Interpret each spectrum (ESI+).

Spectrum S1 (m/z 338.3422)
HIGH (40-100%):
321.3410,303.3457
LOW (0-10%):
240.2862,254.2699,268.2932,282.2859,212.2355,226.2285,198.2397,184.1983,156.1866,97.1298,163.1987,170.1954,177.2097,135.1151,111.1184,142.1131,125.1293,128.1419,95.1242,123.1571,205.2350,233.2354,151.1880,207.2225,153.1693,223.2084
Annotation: Ion formula probably C22H44NO+. tR 13.8 min.

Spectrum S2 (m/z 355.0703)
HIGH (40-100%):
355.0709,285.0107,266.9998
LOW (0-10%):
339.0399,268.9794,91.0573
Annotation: Likely siloxane background ion. tR 13.8 min.

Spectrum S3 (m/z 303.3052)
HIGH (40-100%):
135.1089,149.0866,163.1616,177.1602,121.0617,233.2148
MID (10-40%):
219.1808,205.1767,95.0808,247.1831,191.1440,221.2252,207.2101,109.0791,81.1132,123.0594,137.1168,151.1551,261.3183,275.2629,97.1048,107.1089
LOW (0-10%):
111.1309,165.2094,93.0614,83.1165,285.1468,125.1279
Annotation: Ion formula C22H39+; adduct and structure open. A better scan would help confirm this. Some main peaks are unassigned, so the spectrum may be mixed. tR 13.9 min.

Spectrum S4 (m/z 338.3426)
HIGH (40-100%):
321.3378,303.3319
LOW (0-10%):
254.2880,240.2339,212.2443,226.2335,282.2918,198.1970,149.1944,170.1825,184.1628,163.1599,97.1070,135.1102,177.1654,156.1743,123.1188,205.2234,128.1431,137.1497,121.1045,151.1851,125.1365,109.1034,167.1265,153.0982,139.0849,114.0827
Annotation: Ion formula C22H44NO+; adduct and structure open. A better scan would help confirm this. tR 13.9 min.

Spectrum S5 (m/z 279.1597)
HIGH (40-100%):
149.0239 [C8H5O3+]
LOW (0-10%):
279.1584 [C16H23O4+ (precursor)],191.0985,162.1200
Annotation: C16H23O4+; most likely C16H22O4 as [M+H]+. No structure assigned. Likely class: Benzene and substituted derivatives. tR 13.9 min.
Structure candidates for C16H22O4 [M+H]+, most likely first: 0.30 Dibutyl phthalate, CCCCOC(=O)c1ccccc1C(=O)OCCCC; 0.06 Diisobutyl phthalate, CC(C)COC(=O)c1ccccc1C(=O)OCC(C)C; 0.06 Octyl hydrogen phthalate, CCCCCCCCOC(=O)c1ccccc1C(=O)O; 0.58 something else

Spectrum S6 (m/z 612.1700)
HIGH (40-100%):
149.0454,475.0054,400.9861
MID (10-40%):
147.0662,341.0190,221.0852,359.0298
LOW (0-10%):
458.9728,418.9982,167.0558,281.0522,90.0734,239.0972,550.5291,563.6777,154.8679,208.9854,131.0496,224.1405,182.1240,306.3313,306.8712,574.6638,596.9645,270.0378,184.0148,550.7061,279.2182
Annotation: Likely siloxane background ion. tR 14.0 min.

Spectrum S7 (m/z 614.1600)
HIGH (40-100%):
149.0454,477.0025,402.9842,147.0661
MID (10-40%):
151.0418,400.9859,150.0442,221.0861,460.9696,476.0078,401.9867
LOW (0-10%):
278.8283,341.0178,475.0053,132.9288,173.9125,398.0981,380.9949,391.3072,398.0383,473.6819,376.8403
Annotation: Likely siloxane background ion. tR 14.0 min.

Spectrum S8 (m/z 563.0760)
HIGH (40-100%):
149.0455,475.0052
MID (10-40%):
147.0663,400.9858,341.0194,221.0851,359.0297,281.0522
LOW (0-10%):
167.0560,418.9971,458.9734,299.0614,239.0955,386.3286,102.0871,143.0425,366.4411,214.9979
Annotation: Likely siloxane background ion. tR 14.0 min.

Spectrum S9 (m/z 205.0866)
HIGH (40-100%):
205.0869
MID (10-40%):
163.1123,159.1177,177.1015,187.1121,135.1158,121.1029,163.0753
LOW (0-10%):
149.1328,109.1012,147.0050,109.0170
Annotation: Ion formula C12H13O3+; adduct and structure open. A better scan would help confirm this. tR 14.1 min.

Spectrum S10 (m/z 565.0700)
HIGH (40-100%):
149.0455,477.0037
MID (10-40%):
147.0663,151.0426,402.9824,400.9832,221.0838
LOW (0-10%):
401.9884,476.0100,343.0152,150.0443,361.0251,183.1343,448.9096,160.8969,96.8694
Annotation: Likely siloxane background ion. tR 14.1 min.

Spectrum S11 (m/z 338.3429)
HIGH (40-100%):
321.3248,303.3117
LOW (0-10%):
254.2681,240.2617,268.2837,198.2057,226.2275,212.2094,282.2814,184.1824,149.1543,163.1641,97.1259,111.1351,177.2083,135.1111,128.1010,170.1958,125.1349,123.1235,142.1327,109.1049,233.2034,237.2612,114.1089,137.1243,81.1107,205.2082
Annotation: Ion formula probably C22H44NO+. A better scan would help confirm this. Some main peaks are unassigned, so the spectrum may be mixed. tR 14.2 min.

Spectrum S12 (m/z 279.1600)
HIGH (40-100%):
149.0239 [C8H5O3+]
LOW (0-10%):
279.1569 [C16H23O4+ (precursor)],99.0934,268.7282,250.2063,96.0480
Annotation: C16H23O4+; most likely C16H22O4 as [M+H]+. No structure assigned. Likely class: Benzene and substituted derivatives. tR 14.2 min.
Structure candidates for C16H22O4 [M+H]+, most likely first: 0.30 Dibutyl phthalate, CCCCOC(=O)c1ccccc1C(=O)OCCCC; 0.07 Diisobutyl phthalate, CC(C)COC(=O)c1ccccc1C(=O)OCC(C)C; 0.06 Octyl hydrogen phthalate, CCCCCCCCOC(=O)c1ccccc1C(=O)O; 0.57 something else

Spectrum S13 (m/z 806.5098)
HIGH (40-100%):
806.5114 [C48H69N3NaO6+ (precursor)]
MID (10-40%):
370.1757 [C18H25N3NaO4+],588.3444
LOW (0-10%):
152.0075 [C3H3N3NaO3+],241.1577 [C15H22NaO+],219.1755 [C15H23O+]
Annotation: [M+Na]+ of C48H69N3O6; a weak lead is CC(C)Cc1cc(Cn2c(=O)n(Cc3cc(CC(C)C)c(O)c(C(C)(C)C)c3)c(=O)n(Cc3cc(CC(C)C)c(O)c(C(C)(C)C)c3)c2=O)cc(C(C)(C)C)c1O or something close to it. Likely class: Benzene and substituted derivatives. tR 14.2 min.
Structure candidates for C48H69N3O6 [M+Na]+, most likely first: 0.30 Irganox 3114, CC(C)(C)c1cc(Cn2c(=O)n(Cc3cc(C(C)(C)C)c(O)c(C(C)(C)C)c3)c(=O)n(Cc3cc(C(C)(C)C)c(O)c(C(C)(C)C)c3)c2=O)cc(C(C)(C)C)c1O; 0.03 CC(C)Cc1cc(Cn2c(=O)n(Cc3cc(CC(C)C)c(O)c(C(C)(C)C)c3)c(=O)n(Cc3cc(CC(C)C)c(O)c(C(C)(C)C)c3)c2=O)cc(C(C)(C)C)c1O; 0.67 something else

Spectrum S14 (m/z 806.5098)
HIGH (40-100%):
588.3412 [C33H47N3NaO5+],370.1379 [C17H21N3NaO5+]
LOW (0-10%):
241.1243
Annotation: C48H69N3NaO6+; most likely C48H69N3O6 as [M+Na]+. No structure assigned. Likely class: Benzene and substituted derivatives. A better scan would help confirm this. tR 14.2 min.
Structure candidates for C48H69N3O6 [M+Na]+, most likely first: 0.30 Irganox 3114, CC(C)(C)c1cc(Cn2c(=O)n(Cc3cc(C(C)(C)C)c(O)c(C(C)(C)C)c3)c(=O)n(Cc3cc(C(C)(C)C)c(O)c(C(C)(C)C)c3)c2=O)cc(C(C)(C)C)c1O; 0.70 something else

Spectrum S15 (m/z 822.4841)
HIGH (40-100%):
604.2744 [C36H41KN2O4+•],766.5032
MID (10-40%):
386.1857 [C19H29KN3O3+]
LOW (0-10%):
518.3689,737.1329,804.5415,805.5991,548.1439,591.9852
Annotation: Ion formula probably C48H69KN3O6+. This ion alone may not settle the call. tR 14.2 min.

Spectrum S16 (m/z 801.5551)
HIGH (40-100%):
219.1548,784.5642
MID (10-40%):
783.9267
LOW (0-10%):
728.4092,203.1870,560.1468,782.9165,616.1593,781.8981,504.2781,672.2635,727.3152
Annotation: Ion formula probably C48H73N4O6+. A better scan would help confirm this. Some main peaks are unassigned, so the spectrum may be mixed. tR 14.3 min.

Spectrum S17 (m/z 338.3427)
HIGH (40-100%):
321.3149 [C22H41O+],303.3031
LOW (0-10%):
254.2810,240.2501,226.2472,212.1693,268.2483,282.3107,198.1881,184.2284,149.1980,156.1647,163.1477,177.1685,111.1383,142.1032,109.1041,170.1514,95.0962,97.1214,139.1182,219.2457,128.1052,137.1046,205.2061,114.1496,153.1026,237.2853
Annotation: Ion formula probably C22H44NO+. tR 14.3 min.

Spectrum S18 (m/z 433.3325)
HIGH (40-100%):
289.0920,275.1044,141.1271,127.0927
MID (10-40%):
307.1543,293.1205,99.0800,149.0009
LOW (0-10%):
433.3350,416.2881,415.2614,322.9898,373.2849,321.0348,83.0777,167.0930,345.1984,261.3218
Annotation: Ion formula probably C27H45O4+. A better scan would help confirm this. Some main peaks are unassigned, so the spectrum may be mixed. tR 14.3 min.

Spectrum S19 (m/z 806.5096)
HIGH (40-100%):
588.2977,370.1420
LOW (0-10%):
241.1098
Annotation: C48H69N3NaO6+; most likely C48H69N3O6 as [M+Na]+. No structure assigned. A better scan would help confirm this. tR 14.4 min.
Structure candidates for C48H69N3O6 [M+Na]+, most likely first: 0.30 Irganox 3114, CC(C)(C)c1cc(Cn2c(=O)n(Cc3cc(C(C)(C)C)c(O)c(C(C)(C)C)c3)c(=O)n(Cc3cc(C(C)(C)C)c(O)c(C(C)(C)C)c3)c2=O)cc(C(C)(C)C)c1O; 0.70 something else

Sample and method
MS platform: LTQ Velos ETD
Run type: pooled QC
Method: lipidomics LC-MS/MS positive mode
Title: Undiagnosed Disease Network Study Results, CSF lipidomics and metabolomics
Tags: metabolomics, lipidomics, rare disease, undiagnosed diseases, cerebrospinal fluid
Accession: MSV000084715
